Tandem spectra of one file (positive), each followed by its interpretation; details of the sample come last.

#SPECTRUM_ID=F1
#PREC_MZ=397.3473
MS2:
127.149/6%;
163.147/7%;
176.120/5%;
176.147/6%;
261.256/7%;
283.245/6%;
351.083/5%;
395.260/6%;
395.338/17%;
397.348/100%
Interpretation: Tentative composition C28H45O+. A better scan would help confirm this. tR 9.4 min.

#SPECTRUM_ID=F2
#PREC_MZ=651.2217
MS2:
171.103/7% C9H15O3+;
280.266/16%;
337.047/13%;
337.104/100%;
338.095/11%;
411.352/8%;
411.376/8%;
636.589/12%;
648.492/9%;
649.487/7%
Interpretation: Ion formula C36H36NaO10+; adduct and structure open. A better scan would help confirm this. tR 9.1 min.

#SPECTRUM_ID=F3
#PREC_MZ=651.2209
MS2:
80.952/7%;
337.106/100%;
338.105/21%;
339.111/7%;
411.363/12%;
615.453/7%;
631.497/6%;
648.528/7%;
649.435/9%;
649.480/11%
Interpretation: Ion formula C36H36NaO10+; adduct and structure open. A better scan would help confirm this. tR 9.1 min.

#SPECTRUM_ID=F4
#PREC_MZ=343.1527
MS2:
105.039/21%;
106.040/14%;
163.075/100% C10H11O2+;
163.211/9%;
164.076/16%;
341.258/19%
Interpretation: [M+H]+ of C20H22O5; best candidate, uncertain: Di(propylene glycol) dibenzoate, CC(COCC(C)OC(=O)c1ccccc1)OC(=O)c1ccccc1. Likely class: Benzene and substituted derivatives. A better scan would help confirm this. tR 9.1 min.
Possible structures for C20H22O5 [M+H]+ (probability): Di(propylene glycol) dibenzoate, CC(COCC(C)OC(=O)c1ccccc1)OC(=O)c1ccccc1, p=0.57 | 2-(2-benzoyloxypropoxy)propyl benzoate, CC(COC(=O)c1ccccc1)OCC(C)OC(=O)c1ccccc1, p=0.10 | 3-(3-benzoyloxypropoxy)propyl benzoate, O=C(OCCCOCCCOC(=O)c1ccccc1)c1ccccc1, p=0.09 | 2-(1-benzoyloxypropan-2-yloxy)propyl benzoate, CC(COC(=O)c1ccccc1)OC(C)COC(=O)c1ccccc1, p=0.08 | not listed, p=0.16

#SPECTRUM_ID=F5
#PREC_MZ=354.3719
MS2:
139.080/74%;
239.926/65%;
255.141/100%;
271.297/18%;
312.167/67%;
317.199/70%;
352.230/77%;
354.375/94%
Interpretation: Tentative composition C23H48NO+. A better scan would help confirm this. Some main peaks are unassigned, so the spectrum may be mixed. tR 9.2 min.

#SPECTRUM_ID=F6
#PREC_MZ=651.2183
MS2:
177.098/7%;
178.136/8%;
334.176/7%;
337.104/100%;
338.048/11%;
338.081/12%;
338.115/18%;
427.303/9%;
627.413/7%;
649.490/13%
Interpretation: Ion formula C36H36NaO10+; adduct and structure open. A better scan would help confirm this. tR 9.3 min.

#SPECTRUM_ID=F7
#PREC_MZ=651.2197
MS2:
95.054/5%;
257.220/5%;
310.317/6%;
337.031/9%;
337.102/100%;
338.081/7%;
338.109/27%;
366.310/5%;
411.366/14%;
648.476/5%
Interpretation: Ion formula C36H36NaO10+; adduct and structure open. A better scan would help confirm this. tR 9.1 min.

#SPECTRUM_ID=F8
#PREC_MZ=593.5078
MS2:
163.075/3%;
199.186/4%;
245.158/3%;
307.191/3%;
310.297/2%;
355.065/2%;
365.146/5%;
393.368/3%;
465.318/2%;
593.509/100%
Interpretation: Tentative composition C32H69N2O7+. Another ion of the same compound would help confirm this. tR 9.2 min.

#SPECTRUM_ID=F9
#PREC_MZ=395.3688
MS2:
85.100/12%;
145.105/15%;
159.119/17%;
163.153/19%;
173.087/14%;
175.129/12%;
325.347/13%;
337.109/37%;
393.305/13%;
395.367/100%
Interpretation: Tentative composition C29H47+. A better scan would help confirm this. Some main peaks are unassigned, so the spectrum may be mixed. tR 9.0 min.

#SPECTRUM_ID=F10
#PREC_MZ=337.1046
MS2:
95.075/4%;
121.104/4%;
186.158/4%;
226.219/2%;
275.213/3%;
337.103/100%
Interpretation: Ion formula C18H18NaO5+; adduct and structure open. Another ion of the same compound would help confirm this. tR 9.1 min.

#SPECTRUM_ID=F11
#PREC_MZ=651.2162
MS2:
97.088/8%;
262.240/13%;
269.205/8%;
275.182/7% C21H23+;
337.029/9%;
337.103/100%;
338.115/18%;
339.113/15%;
411.350/9%;
648.627/12%
Interpretation: Ion formula C36H36NaO10+; adduct and structure open. A better scan would help confirm this. tR 9.0 min.

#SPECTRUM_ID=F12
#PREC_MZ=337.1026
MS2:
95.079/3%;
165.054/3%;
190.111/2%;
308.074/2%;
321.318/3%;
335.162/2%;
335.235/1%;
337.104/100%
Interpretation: Tentative composition C18H18NaO5+. Another ion of the same compound would help confirm this. tR 9.0 min.

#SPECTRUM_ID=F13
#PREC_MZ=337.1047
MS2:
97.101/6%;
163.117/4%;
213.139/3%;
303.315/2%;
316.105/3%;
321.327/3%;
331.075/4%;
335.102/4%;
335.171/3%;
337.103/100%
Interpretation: Tentative composition C18H18NaO5+. Another ion of the same compound would help confirm this. tR 9.0 min.

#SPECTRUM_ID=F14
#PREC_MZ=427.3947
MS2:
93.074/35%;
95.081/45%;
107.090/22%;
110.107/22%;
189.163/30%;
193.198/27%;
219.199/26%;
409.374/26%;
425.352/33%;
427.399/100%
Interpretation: Tentative composition C30H51O+. A better scan would help confirm this. Some main peaks are unassigned, so the spectrum may be mixed. tR 9.2 min.

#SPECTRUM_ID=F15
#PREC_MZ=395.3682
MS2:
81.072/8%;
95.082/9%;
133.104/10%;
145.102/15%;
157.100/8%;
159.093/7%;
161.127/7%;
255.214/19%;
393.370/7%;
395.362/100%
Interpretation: Low-mass fragments fit 145.102 C11H13+. tR 9.3 min.

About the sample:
Organism or sample type: Homo sapiens
Mass spectrometer: maXis
Clinical group: deceased
Material: skin swab
Extract: 80% methanol
Treatment: decomposition of donor body outdoors
Method: reverse phase C18, positive ESI, maXis II
Dataset: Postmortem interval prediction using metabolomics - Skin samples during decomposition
